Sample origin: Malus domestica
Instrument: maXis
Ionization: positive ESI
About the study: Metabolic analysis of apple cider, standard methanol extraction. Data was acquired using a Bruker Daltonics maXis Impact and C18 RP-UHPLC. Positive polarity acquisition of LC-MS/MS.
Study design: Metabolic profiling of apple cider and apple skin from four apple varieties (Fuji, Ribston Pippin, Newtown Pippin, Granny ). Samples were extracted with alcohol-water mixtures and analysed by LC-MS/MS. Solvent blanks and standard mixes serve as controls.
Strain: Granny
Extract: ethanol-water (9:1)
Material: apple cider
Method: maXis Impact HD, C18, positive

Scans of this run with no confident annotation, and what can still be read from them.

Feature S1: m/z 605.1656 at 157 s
153.0550 = 10000 [C8H9O3+]
163.0393 = 3611 [C9H7O3+]
301.0710 = 3257 [C16H13O6+]
193.0501 = 2556 [C10H9O4+]
315.0858 = 2302 [C17H15O6+]
297.0772 = 2261
435.1101 = 1663
313.0712 = 1646 [C17H13O6+]
273.0755 = 1456 [C15H13O5+]
279.0915 = 1343
259.0624 = 1219
139.0385 = 1111 [C7H7O3+]
154.0585 = 1108
123.0448 = 851 [C7H7O2+]
Interpretation: Likely formula C32H28O12 ([M+H]+, ion C32H29O12+).

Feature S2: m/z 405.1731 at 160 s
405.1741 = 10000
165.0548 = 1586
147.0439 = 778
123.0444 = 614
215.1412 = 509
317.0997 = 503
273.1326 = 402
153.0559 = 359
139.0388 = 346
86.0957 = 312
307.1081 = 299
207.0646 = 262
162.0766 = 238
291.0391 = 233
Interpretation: Small ions: 139.0388 C7H7O3+, 123.0444 C7H7O2+, 86.0957 C5H12N+. Commonly read as 86.0957 (leucine or isoleucine immonium), though other structures fit.

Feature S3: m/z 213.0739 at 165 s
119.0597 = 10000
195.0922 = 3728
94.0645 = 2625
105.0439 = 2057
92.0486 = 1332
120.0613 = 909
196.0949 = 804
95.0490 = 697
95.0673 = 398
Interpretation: Small ions: 119.0597 C7H7N2+, 105.0439 C6H5N2+, 95.0490 C6H7O+, 94.0645 C6H8N+, 92.0486 C6H6N+.

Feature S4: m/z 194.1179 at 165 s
120.0807 = 10000 [C8H10N+ loss of C3H6O2]
103.0540 = 4248 [C8H7+ loss of C3H9NO2]
135.0442 = 1907 [C8H7O2+ loss of C3H9N]
93.0684 = 735
121.0837 = 678
107.0482 = 597 [C7H7O+ loss of C4H9NO]
105.0443 = 551
77.0383 = 401 [C6H5+]
93.0212 = 366
95.0484 = 358
134.9726 = 339
149.1057 = 335
118.0647 = 323
153.0169 = 316
Interpretation: [M+H]+ of C11H15NO2; best candidate, uncertain: Ethyl L-phenylalanate, CCOC(=O)C(N)Cc1ccccc1.
Chance of each structure for C11H15NO2 [M+H]+: 62% Ethyl L-phenylalanate, CCOC(=O)C(N)Cc1ccccc1; 38% none of these

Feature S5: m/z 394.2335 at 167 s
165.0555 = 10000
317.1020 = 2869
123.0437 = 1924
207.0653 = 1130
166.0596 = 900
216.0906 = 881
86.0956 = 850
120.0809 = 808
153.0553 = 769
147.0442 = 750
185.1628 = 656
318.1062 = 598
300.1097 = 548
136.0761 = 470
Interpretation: The ion is C20H32N3O5+. This scan alone may not settle the call.

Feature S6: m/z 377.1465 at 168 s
243.0883 = 10000
377.1462 = 3025 [precursor]
200.1282 = 2472
120.0799 = 1967 [C8H10N+]
201.1259 = 1844 [C12H15N3+•]
129.1017 = 1792 [C6H13N2O+]
172.0877 = 1206
244.0928 = 1166
216.0774 = 905
323.1953 = 803
164.1081 = 771
132.1008 = 739 [C6H14NO2+]
86.0943 = 698
173.1300 = 608
Interpretation: [M+H]+ of C17H20N4O6; best candidate, uncertain: Riboflavin, Cc1cc2nc3c(=O)[nH]c(=O)nc-3n(CC(O)C(O)C(O)CO)c2cc1C. Likely class: Pteridines and derivatives. This scan alone may not settle the call.
Chance of each structure for C17H20N4O6 [M+H]+: 59% Riboflavin, Cc1cc2nc3c(=O)[nH]c(=O)nc-3n(CC(O)C(O)C(O)CO)c2cc1C; 7% Cc1cc2nc3[nH]c(=O)n(CC(O)C(O)C(O)CO)c(=O)c3nc2cc1C; 5% Cc1cc2nc(-c3nnco3)c(=O)n(CC(O)C(O)C(O)CO)c2cc1C; 4% Cc1cccc2c1nc1c(=O)n(C)c(=O)nc-1n2CC(O)C(O)C(O)CO; 25% none of these

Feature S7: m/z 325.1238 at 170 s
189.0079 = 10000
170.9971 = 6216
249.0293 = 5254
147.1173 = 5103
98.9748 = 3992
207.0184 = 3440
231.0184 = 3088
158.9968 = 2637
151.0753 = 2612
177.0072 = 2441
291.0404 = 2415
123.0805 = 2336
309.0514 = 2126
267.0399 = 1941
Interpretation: Reads as metal adduct ion.

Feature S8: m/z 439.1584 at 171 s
109.1009 = 10000 [C8H13+]
439.1581 = 5718 [precursor]
127.1117 = 2866 [C8H15O+]
83.0846 = 984 [C6H11+]
133.0503 = 773 [C5H9O4+]
145.0484 = 770 [C6H9O4+]
110.1041 = 733
115.0376 = 645
67.0535 = 630 [C5H7+]
85.0275 = 613 [C4H5O2+]
127.0391 = 594 [C6H7O3+]
97.0274 = 536 [C5H5O2+]
Interpretation: Likely formula C19H28O10 ([M+Na]+, ion C19H28NaO10+). Another ion of the same compound would help confirm this.

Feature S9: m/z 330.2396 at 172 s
171.1497 = 10000 [C9H19N2O+]
72.0801 = 9093 [C4H10N+]
86.0957 = 4558 [C5H12N+]
173.1294 = 4239
185.1654 = 1482 [C10H21N2O+]
259.0803 = 1386
199.1451 = 1317
116.1066 = 1285 [C6H14NO+]
231.1720 = 1275 [C14H21N3+•]
132.1002 = 1160
190.1218 = 1096
172.1527 = 949
177.0051 = 774
156.0355 = 755
Interpretation: Likely formula C16H31N3O4 ([M+H]+, ion C16H32N3O4+).
Chance of each structure for C16H31N3O4 [M+H]+: 29% Val-Val-Leu, CC(C)CC(NC(=O)C(NC(=O)C(N)C(C)C)C(C)C)C(=O)O; 18% Val-Val-Ile, CCC(C)C(NC(=O)C(NC(=O)C(N)C(C)C)C(C)C)C(=O)O; 53% none of these

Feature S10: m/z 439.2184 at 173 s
109.1009 = 10000 [C8H13+]
127.1117 = 2910 [C8H15O+]
133.0492 = 1041 [C5H9O4+]
110.1044 = 913
85.0280 = 810 [C4H5O2+]
83.0845 = 696 [C6H11+]
67.0533 = 655 [C5H7+]
97.0271 = 559
145.0489 = 488 [C6H9O4+]
115.0384 = 479 [C5H7O3+]
127.0386 = 413 [C6H7O3+]
81.0685 = 304
128.1137 = 301
Interpretation: Likely formula C19H34O11 ([M+H]+, ion C19H35O11+). Likely class: Fatty Acyls.

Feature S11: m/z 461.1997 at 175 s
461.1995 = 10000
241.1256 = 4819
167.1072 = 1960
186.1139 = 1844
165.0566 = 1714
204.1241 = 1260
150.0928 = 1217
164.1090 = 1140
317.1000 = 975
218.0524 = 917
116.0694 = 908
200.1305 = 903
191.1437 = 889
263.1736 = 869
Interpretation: Small ions: 167.1072 C10H15O2+.

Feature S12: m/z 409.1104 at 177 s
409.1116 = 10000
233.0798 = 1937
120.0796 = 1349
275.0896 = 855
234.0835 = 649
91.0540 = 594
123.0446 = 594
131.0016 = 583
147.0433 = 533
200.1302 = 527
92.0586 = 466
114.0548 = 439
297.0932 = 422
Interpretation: Small ions: 123.0446 C7H7O2+, 114.0548 C5H8NO2+, 91.0540 C7H7+. Commonly read as 91.0540 (benzyl or tropylium), though other structures fit.

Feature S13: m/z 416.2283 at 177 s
202.1077 = 10000 [C9H16NO4+]
173.1295 = 5850
201.1244 = 2666
216.1241 = 2510
145.0495 = 2173 [C6H9O4+]
123.1163 = 2068 [C9H15+]
416.2294 = 1442 [precursor]
203.1111 = 1010
299.1044 = 936
116.0703 = 859 [C5H10NO2+]
215.1382 = 827
86.0956 = 771 [C5H12N+]
174.1324 = 762
186.0214 = 646
Interpretation: Likely formula C20H33NO8 ([M+H]+, ion C20H34NO8+). This scan alone may not settle the call.

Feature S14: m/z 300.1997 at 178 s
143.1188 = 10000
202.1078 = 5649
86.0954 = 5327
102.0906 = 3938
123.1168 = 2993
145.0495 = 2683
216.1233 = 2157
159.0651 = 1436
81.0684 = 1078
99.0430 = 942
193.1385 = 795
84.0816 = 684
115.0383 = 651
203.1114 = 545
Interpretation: Small ions: 123.1168 C9H15+.

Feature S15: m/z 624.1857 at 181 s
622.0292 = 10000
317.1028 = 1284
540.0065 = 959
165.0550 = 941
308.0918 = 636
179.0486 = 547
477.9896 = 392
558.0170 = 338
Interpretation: Ion formula probably C27H34N3O12S+. Much of the strong signal is not assigned to this ion.

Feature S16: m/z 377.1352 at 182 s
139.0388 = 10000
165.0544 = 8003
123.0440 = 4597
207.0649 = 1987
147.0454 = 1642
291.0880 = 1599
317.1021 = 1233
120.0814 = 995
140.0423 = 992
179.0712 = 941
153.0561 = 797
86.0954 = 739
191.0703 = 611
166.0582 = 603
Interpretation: Small ions: 139.0388 C7H7O3+, 123.0440 C7H7O2+.

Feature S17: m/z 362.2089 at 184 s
201.1240 = 10000 [C9H17N2O3+]
86.0957 = 4141 [C5H12N+]
263.1417 = 3389 [C17H17N3+•]
156.1031 = 2690
141.1031 = 1907
120.0809 = 1503 [C8H10N+]
169.1334 = 997 [C9H17N2O+]
202.1109 = 959
186.0229 = 909
184.0979 = 888
123.0438 = 855 [C7H7O2+]
158.0853 = 833
183.1128 = 790 [C9H15N2O2+]
88.0383 = 773 [C3H6NO2+]
Interpretation: Ion formula probably C19H28N3O4+.
Chance of each structure for C19H27N3O4 [M+H]+: 11% Val-Pro-Phe, CC(C)C(N)C(=O)N1CCCC1C(=O)NC(Cc1ccccc1)C(=O)O; 89% none of these

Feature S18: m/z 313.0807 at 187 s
165.0546 = 10000 [C9H9O3+]
123.0437 = 4094 [C7H7O2+]
167.1039 = 3086
149.0114 = 2079
156.1384 = 1613
130.0636 = 1470
131.0020 = 1411
147.0448 = 1317 [C9H7O2+]
86.0951 = 1259
167.0257 = 1084
269.0922 = 950
161.0618 = 896
119.0490 = 784 [C8H7O+]
157.1352 = 766
Interpretation: Ion formula probably C14H14N2NaO5+. Another ion of the same compound would help confirm this.

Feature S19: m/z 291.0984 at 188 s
159.0921 = 10000 [C10H11N2+]
130.0649 = 6240 [C9H8N+]
185.0715 = 5264 [C11H9N2O+]
170.0602 = 3601 [C11H8NO+]
132.0805 = 2981 [C9H10N+]
188.0711 = 2827 [C11H10NO2+]
146.0603 = 2372 [C9H8NO+]
227.0822 = 1929 [C13H11N2O2+ loss of CH2O2 + H2O]
142.0653 = 1080 [C10H8N+]
160.0948 = 999
157.0765 = 982 [C10H9N2+]
184.0763 = 975 [C12H10NO+]
144.0807 = 900 [C10H10N+]
245.0931 = 859
Interpretation: [M+H]+ of C14H14N2O5; best candidate, uncertain: Malonyltryptophan, O=C(O)CC(=O)NC(Cc1c[nH]c2ccccc12)C(=O)O. Likely class: Carboxylic acids and derivatives.
Chance of each structure for C14H14N2O5 [M+H]+: 67% Malonyltryptophan, O=C(O)CC(=O)NC(Cc1c[nH]c2ccccc12)C(=O)O; 33% none of these

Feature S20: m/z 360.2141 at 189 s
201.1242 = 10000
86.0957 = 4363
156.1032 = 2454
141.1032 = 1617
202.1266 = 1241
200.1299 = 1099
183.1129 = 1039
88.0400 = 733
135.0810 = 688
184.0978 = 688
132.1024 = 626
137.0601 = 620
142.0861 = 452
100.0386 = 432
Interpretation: The ion is C16H30N3O6+. This scan alone may not settle the call.

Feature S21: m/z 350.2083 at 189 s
202.1078 = 10000 [C9H16NO4+]
143.0941 = 7983
145.0493 = 5713 [C6H9O4+]
216.1241 = 4624
123.1164 = 4529 [C9H15+]
159.0659 = 2356 [C7H11O4+]
156.1019 = 1864 [C8H14NO2+]
81.0704 = 1135 [C6H9+]
245.1523 = 1039
203.1107 = 1003
217.1272 = 984
84.0793 = 980
115.0387 = 968 [C5H7O3+]
102.0896 = 876
Interpretation: Likely formula C18H27N3O4 ([M+H]+, ion C18H28N3O4+). This scan alone may not settle the call.

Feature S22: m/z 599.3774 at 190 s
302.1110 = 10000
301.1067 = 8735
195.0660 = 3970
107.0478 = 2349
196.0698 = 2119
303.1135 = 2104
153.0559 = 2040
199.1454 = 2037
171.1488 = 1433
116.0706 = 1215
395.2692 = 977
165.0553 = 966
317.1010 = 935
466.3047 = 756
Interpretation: Small ions: 171.1488 C9H19N2O+, 116.0706 C5H10NO2+.

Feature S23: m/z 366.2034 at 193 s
173.1290 = 10000 [C8H17N2O2+]
86.0955 = 4448 [C5H12N+]
120.0802 = 3792 [C8H10N+]
128.1045 = 2024
166.0887 = 1462
121.0851 = 873
174.1306 = 783
133.1035 = 617
201.1218 = 617
191.0713 = 589
131.0016 = 582
167.0227 = 575
142.0480 = 547
87.0547 = 534 [C3H7N2O+]
Interpretation: Ion formula probably C18H28N3O5+. This spectrum alone may not be enough to confirm it.

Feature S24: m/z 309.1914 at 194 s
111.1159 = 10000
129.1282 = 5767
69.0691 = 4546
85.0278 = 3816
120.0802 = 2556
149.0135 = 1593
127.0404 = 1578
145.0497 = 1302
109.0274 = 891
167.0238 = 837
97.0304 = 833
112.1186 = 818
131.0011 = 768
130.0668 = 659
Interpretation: Small ions: 120.0802 C8H10N+, 85.0278 C4H5O2+, 69.0691 C5H9+. Commonly read as 120.0802 (phenylalanine immonium), though other structures fit.

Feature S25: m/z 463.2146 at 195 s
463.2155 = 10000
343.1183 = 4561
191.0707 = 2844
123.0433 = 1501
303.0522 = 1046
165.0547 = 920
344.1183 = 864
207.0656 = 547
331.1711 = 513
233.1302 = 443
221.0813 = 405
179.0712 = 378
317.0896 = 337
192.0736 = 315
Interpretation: Ion formula probably C19H36NaO11+. This scan alone may not settle the call.

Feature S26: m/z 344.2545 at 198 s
185.1658 = 10000
86.0959 = 8843 [C5H12N+]
191.0715 = 3892
123.0437 = 3013 [C7H7O2+]
72.0798 = 2998 [C4H10N+]
193.0646 = 1304
147.0447 = 1214 [C9H7O2+]
158.0982 = 1085
231.1705 = 1008 [C11H23N2O3+]
202.1089 = 955
186.1673 = 835
145.0511 = 820
132.1031 = 814
192.0773 = 779
Interpretation: Ion formula probably C17H34N3O4+. This scan alone may not settle the call.

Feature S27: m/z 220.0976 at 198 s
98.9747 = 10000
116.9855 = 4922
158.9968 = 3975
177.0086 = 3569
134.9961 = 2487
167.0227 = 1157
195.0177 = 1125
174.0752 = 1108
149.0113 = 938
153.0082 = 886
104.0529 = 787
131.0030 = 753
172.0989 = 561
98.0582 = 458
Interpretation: Likely calcium adduct ion: CaC6H18N3O3+.

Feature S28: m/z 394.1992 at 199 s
120.0806 = 10000 [C8H10N+]
235.1087 = 9941
175.0872 = 3027 [C10H11N2O+]
130.0652 = 2537 [C9H8N+]
190.0868 = 1907 [C11H12NO2+]
236.1118 = 1154
217.0986 = 1006
121.0834 = 959
86.0953 = 903 [C5H12N+]
172.0755 = 724 [C11H10NO+]
144.0813 = 665 [C10H10N+]
200.1395 = 592 [C9H18N3O2+]
218.0828 = 588
132.1008 = 479 [C6H14NO2+]
Interpretation: Likely formula C19H27N3O6 ([M+H]+, ion C19H28N3O6+).
Chance of each structure for C19H27N3O6 [M+H]+: 30% Asp-Phe-Leu, CC(C)CC(NC(=O)C(Cc1ccccc1)NC(=O)C(N)CC(=O)O)C(=O)O; 18% Asp-Phe-Ile, CCC(C)C(NC(=O)C(Cc1ccccc1)NC(=O)C(N)CC(=O)O)C(=O)O; 52% none of these

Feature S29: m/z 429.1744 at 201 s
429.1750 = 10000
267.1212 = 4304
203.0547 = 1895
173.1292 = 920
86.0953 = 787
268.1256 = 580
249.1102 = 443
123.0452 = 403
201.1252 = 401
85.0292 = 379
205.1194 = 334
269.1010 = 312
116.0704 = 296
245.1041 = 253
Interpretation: Losses from the precursor: C6H10O5 to 267.1212, C6H12O6 to 249.1102. Small ions: 116.0704 C5H10NO2+.
